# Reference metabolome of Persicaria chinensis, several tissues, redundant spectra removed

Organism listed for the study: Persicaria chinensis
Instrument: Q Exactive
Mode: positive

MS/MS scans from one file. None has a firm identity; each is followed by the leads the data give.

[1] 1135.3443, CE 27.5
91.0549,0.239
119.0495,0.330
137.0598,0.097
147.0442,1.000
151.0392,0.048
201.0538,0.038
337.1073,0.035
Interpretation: Low-mass fragments fit 137.0598 C8H9O2+, 91.0549 C7H7+. Possible markers: 91.0549 (benzyl or tropylium). No confident formula. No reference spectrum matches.

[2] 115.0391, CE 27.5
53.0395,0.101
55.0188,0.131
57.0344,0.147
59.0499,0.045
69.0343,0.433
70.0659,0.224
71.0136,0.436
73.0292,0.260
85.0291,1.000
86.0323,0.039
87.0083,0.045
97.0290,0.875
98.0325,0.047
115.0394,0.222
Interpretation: Losses from the precursor: H2O to 97.0290, CH2O to 85.0291, C2H2O to 73.0292, CH2O2 to 69.0343. Low-mass fragments fit 97.0290 C5H5O2+. No confident formula. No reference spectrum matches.

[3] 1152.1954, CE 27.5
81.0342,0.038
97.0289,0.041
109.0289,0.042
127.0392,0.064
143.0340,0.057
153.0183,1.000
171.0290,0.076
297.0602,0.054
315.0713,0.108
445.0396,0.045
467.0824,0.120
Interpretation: Low-mass fragments fit 171.0290 C7H7O5+, 143.0340 C6H7O4+, 127.0392 C6H7O3+. No confident formula. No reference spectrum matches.

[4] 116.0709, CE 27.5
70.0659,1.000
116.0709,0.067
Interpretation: C5H9NO2, seen as [M+H]+; assigned to Proline, O=C(O)C1CCCN1. Class: Carboxylic acids and derivatives. Estimated probability 0.92.
Assigned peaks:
116.0709 C5H10NO2+ precursor
70.0659 C4H8N+ pyrrolinium (proline/pyrrolidine immonium)
Ranked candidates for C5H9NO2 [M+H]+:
Proline, O=C(O)C1CCCN1 0.92
none of these 0.08

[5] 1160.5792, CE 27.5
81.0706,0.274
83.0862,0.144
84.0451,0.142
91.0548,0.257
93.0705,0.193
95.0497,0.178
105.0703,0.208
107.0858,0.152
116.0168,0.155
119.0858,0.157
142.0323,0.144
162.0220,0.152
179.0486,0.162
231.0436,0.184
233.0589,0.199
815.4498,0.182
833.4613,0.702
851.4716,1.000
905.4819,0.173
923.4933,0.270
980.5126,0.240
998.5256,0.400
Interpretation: Losses from the precursor: C6H10O5 to 998.5256. Low-mass fragments fit 119.0858 C9H11+, 107.0858 C8H11+, 105.0703 C8H9+, 95.0497 C6H7O+, 93.0705 C7H9+, 91.0548 C7H7+. Possible markers: 91.0548 (benzyl or tropylium). No confident formula. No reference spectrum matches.

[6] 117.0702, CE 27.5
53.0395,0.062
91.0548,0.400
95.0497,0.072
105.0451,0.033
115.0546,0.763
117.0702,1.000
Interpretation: The ion is C9H9+.

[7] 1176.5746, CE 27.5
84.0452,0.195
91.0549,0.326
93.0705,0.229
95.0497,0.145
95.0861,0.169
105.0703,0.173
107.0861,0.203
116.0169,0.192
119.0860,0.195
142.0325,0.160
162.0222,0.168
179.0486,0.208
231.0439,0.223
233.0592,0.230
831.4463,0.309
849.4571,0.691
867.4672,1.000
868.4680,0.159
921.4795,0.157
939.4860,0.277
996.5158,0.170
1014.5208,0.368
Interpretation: Losses from the precursor: C6H10O5 to 1014.5208. Low-mass fragments fit 119.0860 C9H11+, 107.0861 C8H11+, 105.0703 C8H9+, 95.0861 C7H11+, 95.0497 C6H7O+, 93.0705 C7H9+. No confident formula. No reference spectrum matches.

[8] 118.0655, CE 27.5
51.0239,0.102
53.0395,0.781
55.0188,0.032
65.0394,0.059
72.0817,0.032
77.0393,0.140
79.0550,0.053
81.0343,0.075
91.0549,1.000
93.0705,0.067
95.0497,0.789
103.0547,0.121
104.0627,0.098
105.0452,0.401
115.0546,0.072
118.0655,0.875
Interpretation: Ion formula probably C8H8N+. Estimated probability 0.64.
Assigned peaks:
118.0655 C8H8N+ precursor
91.0549 C7H7+ (loss of HCN)
79.0550 C6H7+ (loss of C2HN)
77.0393 C6H5+ (loss of C2H3N)
65.0394 C5H5+ (loss of C3H3N)
53.0395 C4H5+ (loss of C4H3N)
51.0239 C4H3+ (loss of C4H5N)

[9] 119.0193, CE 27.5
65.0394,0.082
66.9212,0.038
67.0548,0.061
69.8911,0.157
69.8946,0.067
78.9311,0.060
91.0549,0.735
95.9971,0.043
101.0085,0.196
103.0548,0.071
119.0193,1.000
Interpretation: Losses from the precursor: H2O to 101.0085. No confident formula. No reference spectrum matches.

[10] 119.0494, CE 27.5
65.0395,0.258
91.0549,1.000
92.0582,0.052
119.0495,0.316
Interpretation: The ion is C8H7O+. Estimated probability 1.00.
Assigned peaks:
119.0495 C8H7O+ precursor
91.0549 C7H7+ (loss of CO)
65.0395 C5H5+ (loss of C3H2O)
Ranked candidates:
Phenylacetic acid, O=C(O)Cc1ccccc1 as [M+H-H2O]+ 0.30
4-ethenylidenecyclohexa-2,5-dien-1-one, C=C=C1C=CC(=O)C=C1 as [M+H]+ 0.04
none of these 0.66

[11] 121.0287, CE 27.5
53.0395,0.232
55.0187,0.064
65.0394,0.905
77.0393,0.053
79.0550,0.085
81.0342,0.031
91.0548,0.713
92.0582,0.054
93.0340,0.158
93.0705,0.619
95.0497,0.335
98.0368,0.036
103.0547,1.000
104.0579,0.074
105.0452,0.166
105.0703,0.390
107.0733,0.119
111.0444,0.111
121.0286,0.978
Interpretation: The ion is C7H5O2+. Much of the strong signal is not assigned to this ion.

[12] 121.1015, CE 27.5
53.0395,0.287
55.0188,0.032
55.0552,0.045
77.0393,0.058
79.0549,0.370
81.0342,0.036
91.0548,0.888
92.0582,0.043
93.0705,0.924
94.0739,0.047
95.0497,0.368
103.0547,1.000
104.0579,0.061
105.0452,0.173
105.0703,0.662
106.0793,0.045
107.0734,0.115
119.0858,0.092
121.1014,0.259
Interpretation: The ion is C9H13+. Estimated probability 0.96.
Assigned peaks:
121.1014 C9H13+ precursor
105.0703 C8H9+ (loss of CH4)
93.0705 C7H9+ (loss of C2H4)
91.0548 C7H7+ (loss of C2H6)
79.0549 C6H7+ (loss of C3H6)
77.0393 C6H5+ (loss of C3H8)
55.0552 C4H7+ (loss of C5H6)
53.0395 C4H5+ (loss of C5H8)

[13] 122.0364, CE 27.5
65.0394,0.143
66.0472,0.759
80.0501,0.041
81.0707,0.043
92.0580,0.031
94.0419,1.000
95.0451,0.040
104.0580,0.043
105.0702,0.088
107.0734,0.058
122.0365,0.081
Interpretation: Losses from the precursor: CO to 94.0419. No confident formula. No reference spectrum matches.

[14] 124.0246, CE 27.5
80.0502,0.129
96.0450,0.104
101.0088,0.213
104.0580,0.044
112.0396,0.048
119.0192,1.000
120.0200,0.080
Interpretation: Reads as magnesium adduct ion (MgC4H6NO2+). Estimated probability 0.91.

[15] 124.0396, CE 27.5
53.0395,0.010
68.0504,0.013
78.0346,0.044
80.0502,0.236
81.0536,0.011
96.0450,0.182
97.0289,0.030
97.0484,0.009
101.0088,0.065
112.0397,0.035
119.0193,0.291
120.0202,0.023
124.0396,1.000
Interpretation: [M+H]+ of C6H5NO2, probably nicotinic acid, O=C(O)c1cccnc1. Class: Pyridines and derivatives. Estimated probability 0.86.
Assigned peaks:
124.0396 C6H6NO2+ precursor
97.0289 C5H5O2+ (loss of HCN)
96.0450 C5H6NO+ (loss of CO)
80.0502 C5H6N+ (loss of CO2)
78.0346 C5H4N+ (loss of CH2O2)
68.0504 C4H6N+ (loss of C2O2)
Ranked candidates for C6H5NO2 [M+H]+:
nicotinic acid, O=C(O)c1cccnc1 0.86
1,4-dihydrofuro[3,4-b]pyrrol-6-one, O=C1OCc2cc[nH]c21 0.04
none of these 0.10

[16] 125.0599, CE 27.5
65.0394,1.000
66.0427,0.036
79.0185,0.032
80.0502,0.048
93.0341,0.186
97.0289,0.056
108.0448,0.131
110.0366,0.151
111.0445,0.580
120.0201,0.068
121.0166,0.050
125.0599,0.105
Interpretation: [M+H]+ of C7H8O2, probably Guaiacol, COc1ccccc1O. Class: Phenols. Estimated probability 0.83.
Assigned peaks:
125.0599 C7H9O2+ precursor
111.0445 C6H7O2+ (loss of CH2)
110.0366 C6H6O2+•
97.0289 C5H5O2+ (loss of C2H4)
93.0341 C6H5O+ (loss of CH4O)
65.0394 C5H5+ (loss of C2H4O2)
Ranked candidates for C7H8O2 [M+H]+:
Guaiacol, COc1ccccc1O 0.83
methyl cyclopenta-1,4-diene-1-carboxylate, COC(=O)C1=CCC=C1 0.06
none of these 0.11

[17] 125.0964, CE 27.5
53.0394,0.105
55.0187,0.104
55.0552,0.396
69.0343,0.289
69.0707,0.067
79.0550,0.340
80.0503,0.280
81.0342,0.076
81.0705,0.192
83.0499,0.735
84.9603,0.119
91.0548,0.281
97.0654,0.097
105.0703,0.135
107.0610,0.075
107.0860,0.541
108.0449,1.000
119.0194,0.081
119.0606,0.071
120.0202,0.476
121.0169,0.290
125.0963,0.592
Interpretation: Ion formula probably C8H13O+. Estimated probability 0.83.
Assigned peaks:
125.0963 C8H13O+ precursor
107.0860 C8H11+ (loss of H2O)
97.0654 C6H9O+ (loss of C2H4)
91.0548 C7H7+ (loss of CH6O)
83.0499 C5H7O+ (loss of C3H6)
81.0705 C6H9+ (loss of C2H4O)
81.0342 C5H5O+ (loss of C3H8)
79.0550 C6H7+ (loss of C2H6O)
69.0707 C5H9+ (loss of C3H4O)
69.0343 C4H5O+ (loss of C4H8)
55.0552 C4H7+ (loss of C4H6O)
55.0187 C3H3O+ (loss of C5H10)
53.0394 C4H5+ (loss of C4H8O)

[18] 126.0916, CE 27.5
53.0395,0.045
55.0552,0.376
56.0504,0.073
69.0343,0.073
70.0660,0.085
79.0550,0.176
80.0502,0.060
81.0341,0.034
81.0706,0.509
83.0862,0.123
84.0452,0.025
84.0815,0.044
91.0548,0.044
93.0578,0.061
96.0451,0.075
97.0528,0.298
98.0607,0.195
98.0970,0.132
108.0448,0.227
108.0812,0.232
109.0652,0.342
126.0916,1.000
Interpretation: C7H12NO+; most likely C7H11NO as [M+H]+. No structure assigned. Estimated probability 0.84.
Assigned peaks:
126.0916 C7H12NO+ precursor
109.0652 C7H9O+ (loss of NH3)
108.0812 C7H10N+ (loss of H2O)
98.0970 C6H12N+ (loss of CO)
98.0607 C5H8NO+ (loss of C2H4)
96.0451 C5H6NO+ (loss of C2H6)
93.0578 C6H7N+•
91.0548 C7H7+ (loss of H2O + NH3)
84.0815 C5H10N+ (loss of C2H2O)
84.0452 C4H6NO+ (loss of C3H6)
83.0862 C6H11+ (loss of HNCO)
81.0706 C6H9+ (loss of CH3NO)
81.0341 C5H5O+ (loss of C2H7N)
80.0502 C5H6N+ (loss of C2H6O)
79.0550 C6H7+ (loss of CH5NO)
70.0660 C4H8N+ (loss of C3H4O)
69.0343 C4H5O+ (loss of C3H7N)
56.0504 C3H6N+ (loss of C4H6O)
55.0552 C4H7+ (loss of C3H5NO)
53.0395 C4H5+ (loss of C3H7NO)
Ranked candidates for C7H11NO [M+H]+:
4-ethyl-3-methyl-1,2-dihydropyrrol-5-one, CCC1=C(C)CNC1=O 0.16
4-propyl-1,2-dihydropyrrol-5-one, CCCC1=CCNC1=O 0.08
none of these 0.76

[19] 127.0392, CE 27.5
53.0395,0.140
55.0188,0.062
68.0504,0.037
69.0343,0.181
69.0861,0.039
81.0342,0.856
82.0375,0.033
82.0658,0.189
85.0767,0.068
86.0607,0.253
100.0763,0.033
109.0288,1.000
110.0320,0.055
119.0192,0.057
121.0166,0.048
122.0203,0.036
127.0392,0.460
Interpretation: Ion formula probably C6H7O3+. This spectrum alone may not be enough to confirm it. Estimated probability 0.81.
Assigned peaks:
127.0392 C6H7O3+ precursor
109.0288 C6H5O2+ (loss of H2O)
81.0342 C5H5O+ (loss of CH2O2)
69.0343 C4H5O+ (loss of C2H2O2)
55.0188 C3H3O+ (loss of C3H4O2)
53.0395 C4H5+ (loss of C2H2O3)

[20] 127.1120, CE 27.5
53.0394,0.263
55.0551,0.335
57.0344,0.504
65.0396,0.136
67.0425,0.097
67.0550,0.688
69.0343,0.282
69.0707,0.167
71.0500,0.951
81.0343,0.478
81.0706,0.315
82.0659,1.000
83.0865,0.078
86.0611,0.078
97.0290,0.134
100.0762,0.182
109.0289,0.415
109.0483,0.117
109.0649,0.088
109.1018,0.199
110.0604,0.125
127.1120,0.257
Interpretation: Ion formula probably C8H15O+. This spectrum alone may not be enough to confirm it. Estimated probability 0.84.
Assigned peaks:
127.1120 C8H15O+ precursor
109.1018 C8H13+ (loss of H2O)
83.0865 C6H11+ (loss of C2H4O)
81.0706 C6H9+ (loss of C2H6O)
71.0500 C4H7O+ (loss of C4H8)
69.0707 C5H9+ (loss of C3H6O)
69.0343 C4H5O+ (loss of C4H10)
67.0550 C5H7+ (loss of C3H8O)
65.0396 C5H5+ (loss of C3H10O)
57.0344 C3H5O+ (loss of C5H10)
55.0551 C4H7+ (loss of C4H8O)
53.0394 C4H5+ (loss of C4H10O)

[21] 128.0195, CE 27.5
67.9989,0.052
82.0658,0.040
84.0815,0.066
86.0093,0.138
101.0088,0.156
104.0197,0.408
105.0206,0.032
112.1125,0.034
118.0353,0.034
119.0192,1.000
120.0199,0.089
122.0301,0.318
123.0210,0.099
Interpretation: Reads as magnesium adduct ion (MgC3H6NO3+). Estimated probability 0.57.

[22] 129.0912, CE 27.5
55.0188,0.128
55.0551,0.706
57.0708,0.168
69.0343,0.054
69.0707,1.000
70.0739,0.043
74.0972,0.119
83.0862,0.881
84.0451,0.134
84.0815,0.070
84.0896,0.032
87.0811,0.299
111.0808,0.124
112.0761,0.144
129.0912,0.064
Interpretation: Ion formula probably C7H13O2+. This spectrum alone may not be enough to confirm it. Estimated probability 0.84.
Assigned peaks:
129.0912 C7H13O2+ precursor
111.0808 C7H11O+ (loss of H2O)
87.0811 C5H11O+ (loss of C2H2O)
83.0862 C6H11+ (loss of CH2O2)
69.0707 C5H9+ (loss of C2H4O2)
69.0343 C4H5O+ (loss of C3H8O)
57.0708 C4H9+ (loss of C3H4O2)
55.0551 C4H7+ (loss of C3H6O2)
55.0188 C3H3O+ (loss of C4H10O)
